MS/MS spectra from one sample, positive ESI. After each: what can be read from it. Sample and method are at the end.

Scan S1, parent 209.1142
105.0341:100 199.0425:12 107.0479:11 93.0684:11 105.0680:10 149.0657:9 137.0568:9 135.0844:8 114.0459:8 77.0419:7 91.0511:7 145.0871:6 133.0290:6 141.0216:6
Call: Tentative composition C10H18NaO3+. A better scan would help confirm this. It comes off at 4.3 min.

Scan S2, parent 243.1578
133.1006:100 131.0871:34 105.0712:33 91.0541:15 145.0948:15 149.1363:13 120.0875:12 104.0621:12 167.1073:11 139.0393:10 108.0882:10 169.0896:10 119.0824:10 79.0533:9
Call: Tentative composition C13H23O4+. It comes off at 4.3 min.

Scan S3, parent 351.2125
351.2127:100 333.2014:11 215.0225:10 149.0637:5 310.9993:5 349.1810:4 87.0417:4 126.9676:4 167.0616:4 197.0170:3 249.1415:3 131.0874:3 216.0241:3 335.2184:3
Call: Tentative composition C18H32NaO5+. The call may need more than this one scan. It comes off at 4.4 min.

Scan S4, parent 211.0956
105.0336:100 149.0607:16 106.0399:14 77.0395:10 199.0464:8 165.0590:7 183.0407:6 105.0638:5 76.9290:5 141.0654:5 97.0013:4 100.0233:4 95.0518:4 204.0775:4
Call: Likely 2-(2-Hydroxyethoxy)ethyl benzoate, O=C(OCCOCCO)c1ccccc1 (C11H14O4, [M+H]+). Likely class: Benzene and substituted derivatives. A better scan would help confirm this. Confidence 0.71. It comes off at 4.4 min.
Chance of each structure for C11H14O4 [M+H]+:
- 0.71 2-(2-Hydroxyethoxy)ethyl benzoate, O=C(OCCOCCO)c1ccccc1
- 0.29 not listed
Peak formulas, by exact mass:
- 105.0336 = C7H5O+ benzoyl

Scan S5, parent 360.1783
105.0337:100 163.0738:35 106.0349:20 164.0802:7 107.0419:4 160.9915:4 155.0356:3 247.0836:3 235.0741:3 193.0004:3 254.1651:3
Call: The ion is C20H26NO5+. A better scan would help confirm this. Confidence 0.94. It comes off at 4.4 min.
Peak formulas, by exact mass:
- 105.0337 = C7H5O+

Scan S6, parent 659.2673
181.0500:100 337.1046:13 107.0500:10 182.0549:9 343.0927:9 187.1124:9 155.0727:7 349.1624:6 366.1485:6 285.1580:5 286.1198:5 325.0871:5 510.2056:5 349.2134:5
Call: Tentative composition C34H43O13+. A better scan would help confirm this. It comes off at 4.4 min.

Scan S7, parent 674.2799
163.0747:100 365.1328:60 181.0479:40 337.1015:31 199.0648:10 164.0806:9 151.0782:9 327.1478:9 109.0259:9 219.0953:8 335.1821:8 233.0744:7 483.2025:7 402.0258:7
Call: Tentative composition C34H44NO13+. Another ion of the same compound would help confirm this. Confidence 0.66. It comes off at 4.6 min.
Peak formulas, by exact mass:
- 483.2025 = C27H31O8+ (loss of C7H13NO5)
- 365.1328 = C29H17+
- 163.0747 = C10H11O2+

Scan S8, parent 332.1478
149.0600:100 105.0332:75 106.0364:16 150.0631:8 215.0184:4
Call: [M+NH4]+ of C18H18O5: Diethylene glycol dibenzoate, O=C(OCCOCCOC(=O)c1ccccc1)c1ccccc1. Likely class: Benzene and substituted derivatives. A better scan would help confirm this. Confidence 0.91. It comes off at 4.7 min.
Chance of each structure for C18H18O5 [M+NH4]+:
- 0.91 Diethylene glycol dibenzoate, O=C(OCCOCCOC(=O)c1ccccc1)c1ccccc1
- 0.09 not listed
Peak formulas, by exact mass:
- 149.0600 = C9H9O2+ (*CCOC(=O)c1ccccc1)
- 105.0332 = C7H5O+ benzoyl

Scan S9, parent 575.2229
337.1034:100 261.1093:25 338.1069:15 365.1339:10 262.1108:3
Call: Tentative composition C31H36NaO9+. Confidence 0.60. It comes off at 4.7 min.
Peak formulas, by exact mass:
- 365.1339 = C20H22NaO5+
- 337.1034 = C18H18NaO5+
- 261.1093 = C13H18NaO4+

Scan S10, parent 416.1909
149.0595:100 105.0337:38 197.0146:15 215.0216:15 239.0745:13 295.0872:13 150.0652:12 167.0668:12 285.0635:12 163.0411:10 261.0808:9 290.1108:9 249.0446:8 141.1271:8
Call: Tentative composition C19H30NO9+. A better scan would help confirm this. Confidence 0.71. It comes off at 4.8 min.
Chance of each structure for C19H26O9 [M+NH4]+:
- 0.12 O=C(O)CCC(=O)OCCOCCOCCOCCOC(=O)c1ccccc1 (in silico)
- 0.88 not listed
Peak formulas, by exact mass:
- 239.0745 = C8H15O8+ (loss of C11H15NO)
- 149.0595 = C9H9O2+
- 141.1271 = C9H17O+
- 105.0337 = C7H5O+

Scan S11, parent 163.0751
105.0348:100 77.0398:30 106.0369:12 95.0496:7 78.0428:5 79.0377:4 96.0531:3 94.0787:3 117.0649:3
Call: The ion is C10H11O2+. A better scan would help confirm this. It comes off at 4.8 min.

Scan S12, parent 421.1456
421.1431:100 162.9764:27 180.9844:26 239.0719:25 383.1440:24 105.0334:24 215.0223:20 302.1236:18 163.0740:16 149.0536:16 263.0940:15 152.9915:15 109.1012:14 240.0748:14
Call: Tentative composition C19H26NaO9+. A better scan would help confirm this. It comes off at 4.8 min.

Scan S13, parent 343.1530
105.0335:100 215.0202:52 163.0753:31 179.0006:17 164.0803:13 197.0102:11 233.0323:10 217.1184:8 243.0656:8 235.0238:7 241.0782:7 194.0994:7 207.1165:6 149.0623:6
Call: [M+H]+ of C20H22O5; a weak lead is Di(propylene glycol) dibenzoate, CC(COCC(C)OC(=O)c1ccccc1)OC(=O)c1ccccc1 or something close to it. Confidence 0.58. It comes off at 4.9 min.
Chance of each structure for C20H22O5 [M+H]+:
- 0.43 Di(propylene glycol) dibenzoate, CC(COCC(C)OC(=O)c1ccccc1)OC(=O)c1ccccc1
- 0.05 2-(2-benzoyloxypropoxy)propyl benzoate, CC(COC(=O)c1ccccc1)OCC(C)OC(=O)c1ccccc1
- 0.52 not listed
Peak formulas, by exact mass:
- 243.0656 = C14H11O4+ (loss of C6H12O)
- 207.1165 = C16H15+ (loss of C4H8O5)
- 163.0753 = C10H11O2+ (loss of C10H12O3)
- 105.0335 = C7H5O+

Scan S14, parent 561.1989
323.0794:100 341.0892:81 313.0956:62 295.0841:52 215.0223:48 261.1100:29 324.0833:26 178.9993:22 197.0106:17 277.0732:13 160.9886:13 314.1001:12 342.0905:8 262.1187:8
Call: Likely formula C29H28F4N2O5 ([M+H]+, ion C29H29F4N2O5+). A better scan would help confirm this. Confidence 0.75. It comes off at 4.9 min.
Chance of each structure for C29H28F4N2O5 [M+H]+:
- 0.21 COCCCOC(=O)Cc1ccc(C)cc1OCc1cc(-c2ccnc(CN)c2F)c2occ(C(F)(F)F)c2c1
- 0.79 not listed
Peak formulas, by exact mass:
- 313.0956 = C15H13F4N2O+
- 160.9886 = C5H2FO5+

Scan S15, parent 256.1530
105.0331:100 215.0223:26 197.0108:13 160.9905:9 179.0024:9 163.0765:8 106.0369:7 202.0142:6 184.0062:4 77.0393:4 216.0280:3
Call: Likely formula C13H18O4 ([M+NH4]+, ion C13H22NO4+). Likely class: Benzene and substituted derivatives. Confidence 0.78. It comes off at 4.9 min.
Peak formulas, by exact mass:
- 105.0331 = C7H5O+ (loss of C6H17NO3)

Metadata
Organism: Homo sapiens
Instrument: maXis
Study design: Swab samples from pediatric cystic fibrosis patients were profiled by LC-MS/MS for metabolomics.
Method: maXis LC-MS/MS
Clinical group: pediatric cystic fibrosis
Project: Pediatric CF samples
